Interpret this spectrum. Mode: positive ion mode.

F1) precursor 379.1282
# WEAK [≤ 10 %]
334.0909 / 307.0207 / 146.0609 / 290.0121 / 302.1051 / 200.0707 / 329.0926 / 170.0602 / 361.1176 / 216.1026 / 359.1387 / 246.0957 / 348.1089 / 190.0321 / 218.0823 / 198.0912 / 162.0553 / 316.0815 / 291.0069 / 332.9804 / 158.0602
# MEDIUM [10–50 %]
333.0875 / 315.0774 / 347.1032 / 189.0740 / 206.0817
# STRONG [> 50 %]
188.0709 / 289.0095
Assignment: Likely formula C21H18N2O5 ([M+H]+, ion C21H19N2O5+). Observed at 18.0 min.
Peak formulas, by exact mass: m/z 146.0609 C9H8NO+; m/z 162.0553 C9H8NO2+; m/z 170.0602 C11H8NO+; m/z 188.0709 C11H10NO2+; m/z 198.0912 C13H12NO+; m/z 200.0707 C12H10NO2+; m/z 206.0817 C11H12NO3+; m/z 216.1026 C13H14NO2+; m/z 218.0823 C12H12NO3+; m/z 315.0774 C19H11N2O3+ (loss of C2H8O2); m/z 329.0926 C20H13N2O3+ (loss of CH6O2); m/z 333.0875 C19H13N2O4+ (loss of C2H6O); m/z 347.1032 C20H15N2O4+ (loss of CH4O); m/z 361.1176 C21H17N2O4+ (loss of H2O)

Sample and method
Organism or sample type: Pseudomonas aeruginosa
Acquired on: maXis
Preparation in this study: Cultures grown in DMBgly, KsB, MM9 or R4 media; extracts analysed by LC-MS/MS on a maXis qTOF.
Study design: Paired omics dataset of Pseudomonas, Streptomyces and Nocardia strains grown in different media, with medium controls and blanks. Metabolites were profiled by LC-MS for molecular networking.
Sample: medium: DMBgly; strain: TUEPA
Dataset: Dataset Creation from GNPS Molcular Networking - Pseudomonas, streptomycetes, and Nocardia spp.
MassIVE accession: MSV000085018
